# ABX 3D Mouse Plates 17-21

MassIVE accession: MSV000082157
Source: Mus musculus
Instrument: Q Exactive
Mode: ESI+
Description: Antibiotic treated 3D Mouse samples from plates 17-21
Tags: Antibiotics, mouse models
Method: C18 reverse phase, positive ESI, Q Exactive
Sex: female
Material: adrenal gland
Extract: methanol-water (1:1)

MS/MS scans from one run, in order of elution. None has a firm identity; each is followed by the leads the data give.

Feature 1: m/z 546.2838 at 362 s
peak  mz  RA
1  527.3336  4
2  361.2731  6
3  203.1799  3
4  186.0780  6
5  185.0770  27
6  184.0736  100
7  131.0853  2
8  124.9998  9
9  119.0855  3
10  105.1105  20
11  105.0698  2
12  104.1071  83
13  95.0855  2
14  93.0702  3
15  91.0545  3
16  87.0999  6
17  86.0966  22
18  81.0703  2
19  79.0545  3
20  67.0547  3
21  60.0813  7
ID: C26H45NO9P+; most likely C26H44NO9P as [M+H]+. No structure assigned. Likely class: Glycerophospholipids. This scan alone may not settle the call. Confidence 0.88.
Assigned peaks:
- 60.0813 = C3H10N+
- 86.0966 = C5H12N+
- 104.1071 = C5H14NO+
- 124.9998 = C2H6O4P+
- 184.0736 = C5H15NO4P+
- 361.2731 = C23H37O3+ (loss of C3H8NO6P)

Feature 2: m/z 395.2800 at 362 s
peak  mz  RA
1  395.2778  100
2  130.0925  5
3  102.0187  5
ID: Ion formula probably C23H39O5+. This ion alone may not settle the call.

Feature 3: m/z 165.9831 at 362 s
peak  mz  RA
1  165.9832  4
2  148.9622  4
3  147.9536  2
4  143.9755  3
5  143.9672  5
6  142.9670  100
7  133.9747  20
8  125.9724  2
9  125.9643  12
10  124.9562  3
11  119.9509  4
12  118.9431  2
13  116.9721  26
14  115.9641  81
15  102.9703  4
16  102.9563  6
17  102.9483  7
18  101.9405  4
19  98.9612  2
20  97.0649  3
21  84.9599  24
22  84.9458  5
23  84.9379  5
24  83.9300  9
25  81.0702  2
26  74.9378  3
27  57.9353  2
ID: Reads as inorganic or metal-containing ion. Confidence 0.80.

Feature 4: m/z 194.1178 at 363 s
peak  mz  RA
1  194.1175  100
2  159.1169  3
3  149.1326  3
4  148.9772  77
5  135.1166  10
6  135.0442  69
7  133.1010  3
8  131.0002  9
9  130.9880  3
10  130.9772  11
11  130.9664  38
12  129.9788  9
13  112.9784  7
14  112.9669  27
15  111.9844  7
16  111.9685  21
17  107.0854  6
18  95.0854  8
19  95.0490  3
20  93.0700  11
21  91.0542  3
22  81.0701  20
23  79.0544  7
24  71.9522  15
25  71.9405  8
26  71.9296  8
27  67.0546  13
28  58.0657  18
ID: Ion formula probably C11H16NO2+.

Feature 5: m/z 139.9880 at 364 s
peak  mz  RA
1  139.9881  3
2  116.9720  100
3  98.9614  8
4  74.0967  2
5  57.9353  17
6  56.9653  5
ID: Reads as inorganic or metal-containing ion. This scan alone may not settle the call. Confidence 0.78.

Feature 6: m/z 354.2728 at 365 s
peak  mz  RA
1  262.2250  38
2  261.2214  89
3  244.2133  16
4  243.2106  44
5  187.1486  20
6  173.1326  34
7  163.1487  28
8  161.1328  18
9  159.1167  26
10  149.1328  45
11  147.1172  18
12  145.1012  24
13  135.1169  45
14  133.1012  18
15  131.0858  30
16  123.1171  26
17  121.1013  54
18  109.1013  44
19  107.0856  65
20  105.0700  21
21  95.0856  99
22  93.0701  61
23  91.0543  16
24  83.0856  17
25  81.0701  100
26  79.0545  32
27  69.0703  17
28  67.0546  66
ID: Ion formula probably C21H37O4+. The selected precursor is its M+1 isotope peak. Confidence 0.59.

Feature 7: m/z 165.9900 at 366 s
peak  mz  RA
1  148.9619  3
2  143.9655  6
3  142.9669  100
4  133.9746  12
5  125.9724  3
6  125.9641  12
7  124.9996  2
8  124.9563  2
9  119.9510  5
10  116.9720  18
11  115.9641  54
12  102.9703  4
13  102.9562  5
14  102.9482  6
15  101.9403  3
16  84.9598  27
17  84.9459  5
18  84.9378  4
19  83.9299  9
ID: Reads as inorganic or metal-containing ion. Confidence 0.80.

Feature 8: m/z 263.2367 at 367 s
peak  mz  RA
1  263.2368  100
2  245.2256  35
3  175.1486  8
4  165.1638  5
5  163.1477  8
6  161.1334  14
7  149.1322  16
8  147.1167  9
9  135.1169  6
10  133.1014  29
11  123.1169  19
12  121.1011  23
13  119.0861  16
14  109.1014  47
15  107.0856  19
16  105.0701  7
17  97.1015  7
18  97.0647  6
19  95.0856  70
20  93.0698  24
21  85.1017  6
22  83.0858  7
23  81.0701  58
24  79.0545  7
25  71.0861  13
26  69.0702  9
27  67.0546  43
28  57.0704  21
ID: Ion formula C18H31O+; adduct and structure open. Likely class: Fatty Acyls. Confidence 1.00.
Assigned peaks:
- 57.0704 = C4H9+
- 67.0546 = C5H7+ (loss of C13H24O)
- 69.0702 = C5H9+ (loss of C13H22O)
- 71.0861 = C5H11+ (loss of C13H20O)
- 79.0545 = C6H7+ (loss of C12H24O)
- 81.0701 = C6H9+ (loss of C12H22O)
- 83.0858 = C6H11+ (loss of C12H20O)
- 85.1017 = C6H13+ (loss of C12H18O)
- 93.0698 = C7H9+ (loss of C11H22O)
- 95.0856 = C7H11+ (loss of C11H20O)
- 97.0647 = C6H9O+ (loss of C12H22)
- 97.1015 = C7H13+ (loss of C11H18O)
- 105.0701 = C8H9+ (loss of C10H22O)
- 107.0856 = C8H11+ (loss of C10H20O)
- 109.1014 = C8H13+ (loss of C10H18O)
- 119.0861 = C9H11+ (loss of C9H20O)
- 121.1011 = C9H13+ (loss of C9H18O)
- 123.1169 = C9H15+ (loss of C9H16O)
- 133.1014 = C10H13+ (loss of C8H18O)
- 135.1169 = C10H15+ (loss of C8H16O)
- 147.1167 = C11H15+ (loss of C7H16O)
- 149.1322 = C11H17+ (loss of C7H14O)
- 161.1334 = C12H17+ (loss of C6H14O)
- 163.1477 = C12H19+ (loss of C6H12O)
- 165.1638 = C12H21+ (loss of C6H10O)
- 175.1486 = C13H19+ (loss of C5H12O)
- 245.2256 = C18H29+ (loss of H2O)
- 263.2368 = precursor

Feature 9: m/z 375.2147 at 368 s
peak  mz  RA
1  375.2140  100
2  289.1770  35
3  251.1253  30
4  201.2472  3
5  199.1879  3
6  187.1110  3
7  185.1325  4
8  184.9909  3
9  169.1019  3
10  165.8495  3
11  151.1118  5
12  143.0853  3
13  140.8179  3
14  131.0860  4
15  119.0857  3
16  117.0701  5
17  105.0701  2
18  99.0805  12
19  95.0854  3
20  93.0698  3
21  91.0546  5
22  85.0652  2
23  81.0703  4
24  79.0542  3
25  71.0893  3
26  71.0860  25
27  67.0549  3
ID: Ion formula probably C20H32NaO5+. This ion alone may not settle the call. Confidence 0.73.
Assigned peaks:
- 67.0549 = C5H7+
- 71.0860 = C5H11+
- 79.0542 = C6H7+
- 81.0703 = C6H9+
- 85.0652 = C5H9O+
- 91.0546 = C7H7+
- 93.0698 = C7H9+
- 95.0854 = C7H11+
- 99.0805 = C6H11O+
- 105.0701 = C8H9+
- 117.0701 = C9H9+
- 119.0857 = C9H11+
- 131.0860 = C10H11+
- 143.0853 = C11H11+
- 151.1118 = C10H15O+
- 169.1019 = C13H13+
- 185.1325 = C14H17+ (loss of C6H15NaO5)
- 187.1110 = C13H15O+ (loss of C7H17NaO4)
- 251.1253 = C12H20NaO4+ (loss of C8H12O)
- 289.1770 = C16H26NaO3+ (loss of C4H6O2)
- 375.2140 = precursor

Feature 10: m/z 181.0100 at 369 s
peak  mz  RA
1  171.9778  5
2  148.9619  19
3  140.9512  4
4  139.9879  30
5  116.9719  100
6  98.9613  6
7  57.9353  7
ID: Reads as inorganic or metal-containing ion. Confidence 0.80.

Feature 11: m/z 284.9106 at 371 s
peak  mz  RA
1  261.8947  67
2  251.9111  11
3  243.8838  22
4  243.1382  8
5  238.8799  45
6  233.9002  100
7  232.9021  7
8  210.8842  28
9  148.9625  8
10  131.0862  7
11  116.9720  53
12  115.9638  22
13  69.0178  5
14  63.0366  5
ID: Reads as inorganic or metal-containing ion. Confidence 0.80.

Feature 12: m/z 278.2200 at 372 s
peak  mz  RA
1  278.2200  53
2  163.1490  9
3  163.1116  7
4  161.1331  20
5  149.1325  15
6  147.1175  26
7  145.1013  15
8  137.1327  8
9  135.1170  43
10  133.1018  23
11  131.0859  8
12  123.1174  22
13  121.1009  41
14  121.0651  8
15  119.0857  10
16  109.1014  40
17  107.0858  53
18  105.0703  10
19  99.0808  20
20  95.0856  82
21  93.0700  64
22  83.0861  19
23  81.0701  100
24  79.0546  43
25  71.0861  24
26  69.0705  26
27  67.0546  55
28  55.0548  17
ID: Ion formula probably C18H29O2+. The selected precursor is its M+1 isotope peak. Confidence 0.68.

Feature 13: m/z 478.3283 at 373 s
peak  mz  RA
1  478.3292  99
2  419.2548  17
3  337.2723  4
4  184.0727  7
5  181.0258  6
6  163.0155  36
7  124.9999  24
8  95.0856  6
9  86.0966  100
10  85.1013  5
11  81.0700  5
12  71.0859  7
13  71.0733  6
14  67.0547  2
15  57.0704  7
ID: Probably LPC 16:0, C24H50NO7P, as [M+H-H2O]+. Confidence 0.70.
Assigned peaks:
- 57.0704 = C4H9+
- 71.0859 = C5H11+
- 81.0700 = C6H9+
- 85.1013 = C6H13+
- 86.0966 = C5H12N+
- 95.0856 = C7H11+
- 124.9999 = C2H6O4P+
- 163.0155 = C5H8O4P+
- 181.0258 = C5H10O5P+
- 184.0727 = C5H15NO4P+
- 419.2548 = C21H40O6P+ (loss of C3H9N)
- 478.3292 = precursor

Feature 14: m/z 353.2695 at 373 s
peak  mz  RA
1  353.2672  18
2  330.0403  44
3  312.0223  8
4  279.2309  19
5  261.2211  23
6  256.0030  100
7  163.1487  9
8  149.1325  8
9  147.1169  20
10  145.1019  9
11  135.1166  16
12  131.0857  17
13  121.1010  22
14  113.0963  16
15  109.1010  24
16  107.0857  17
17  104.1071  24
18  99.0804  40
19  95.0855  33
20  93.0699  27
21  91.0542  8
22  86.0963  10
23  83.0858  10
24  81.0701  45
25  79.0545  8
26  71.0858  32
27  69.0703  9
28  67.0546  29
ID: Fragments with one fitting formula: 163.1487 C12H19+, 149.1325 C11H17+, 147.1169 C11H15+, 145.1019 C11H13+, 135.1166 C10H15+, 131.0857 C10H11+, 121.1010 C9H13+, 113.0963 C7H13O+, 109.1010 C8H13+, 107.0857 C8H11+, 104.1071 C5H14NO+, 99.0804 C6H11O+, 95.0855 C7H11+, 93.0699 C7H9+, 91.0542 C7H7+, 86.0963 C5H12N+, 83.0858 C6H11+, 81.0701 C6H9+, 79.0545 C6H7+, 71.0858 C5H11+, 69.0703 C5H9+, 67.0546 C5H7+. Often a marker: 104.1071 (choline); isomers are possible.

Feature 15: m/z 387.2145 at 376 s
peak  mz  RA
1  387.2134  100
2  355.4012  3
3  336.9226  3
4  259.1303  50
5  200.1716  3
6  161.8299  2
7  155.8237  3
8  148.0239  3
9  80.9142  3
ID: Ion formula probably C21H32NaO5+. Confidence 0.85.
Assigned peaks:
- 259.1303 = C14H20NaO3+ (loss of C7H12O2)
- 387.2134 = precursor

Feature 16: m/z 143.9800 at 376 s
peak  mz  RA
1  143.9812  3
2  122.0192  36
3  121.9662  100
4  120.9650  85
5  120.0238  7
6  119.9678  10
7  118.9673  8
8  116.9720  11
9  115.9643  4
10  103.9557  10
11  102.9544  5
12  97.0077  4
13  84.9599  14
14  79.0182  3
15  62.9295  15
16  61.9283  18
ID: Reads as inorganic or metal-containing ion. Confidence 0.80.

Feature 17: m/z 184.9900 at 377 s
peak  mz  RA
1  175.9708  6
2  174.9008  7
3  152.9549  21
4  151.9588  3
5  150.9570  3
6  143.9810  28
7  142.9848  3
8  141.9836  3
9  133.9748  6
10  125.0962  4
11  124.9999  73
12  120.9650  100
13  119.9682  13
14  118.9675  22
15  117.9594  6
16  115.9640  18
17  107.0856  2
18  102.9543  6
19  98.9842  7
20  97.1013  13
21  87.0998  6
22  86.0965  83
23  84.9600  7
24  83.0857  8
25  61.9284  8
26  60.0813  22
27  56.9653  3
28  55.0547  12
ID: Reads as inorganic or metal-containing ion. Confidence 0.80.

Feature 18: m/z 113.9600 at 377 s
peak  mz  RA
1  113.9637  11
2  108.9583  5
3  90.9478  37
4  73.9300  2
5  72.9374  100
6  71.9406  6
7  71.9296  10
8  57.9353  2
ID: Reads as inorganic or metal-containing ion. Confidence 0.80.

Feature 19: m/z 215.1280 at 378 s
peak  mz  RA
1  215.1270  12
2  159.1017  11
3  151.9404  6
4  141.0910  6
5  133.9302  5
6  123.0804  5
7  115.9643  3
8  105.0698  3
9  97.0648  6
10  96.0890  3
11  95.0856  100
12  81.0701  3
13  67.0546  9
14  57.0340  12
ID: Ion formula probably C11H19O4+. Confidence 0.53.
Assigned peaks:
- 57.0340 = C3H5O+ (loss of C8H14O3)
- 67.0546 = C5H7+ (loss of C6H12O4)
- 95.0856 = C7H11+ (loss of C4H8O4)
- 97.0648 = C6H9O+ (loss of C5H10O3)
- 123.0804 = C8H11O+ (loss of C3H8O3)
- 141.0910 = C8H13O2+ (loss of C3H6O2)
- 159.1017 = C8H15O3+ (loss of C3H4O)
- 215.1270 = precursor
